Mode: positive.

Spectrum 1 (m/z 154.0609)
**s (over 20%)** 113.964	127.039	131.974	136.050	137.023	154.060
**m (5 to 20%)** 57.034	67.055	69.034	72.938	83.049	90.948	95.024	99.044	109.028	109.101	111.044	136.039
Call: Best ion formula, uncertain: C6H8N3O2+. Elutes at 0.3 min.

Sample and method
Sample origin: Alternaria
Acquired on: Q Exactive
Extract: ethyl acetate
Method: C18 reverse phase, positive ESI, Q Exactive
Time: 3 weeks
Material: fungal culture extract
Dataset: Chemical and Genetic Fungal Diversity
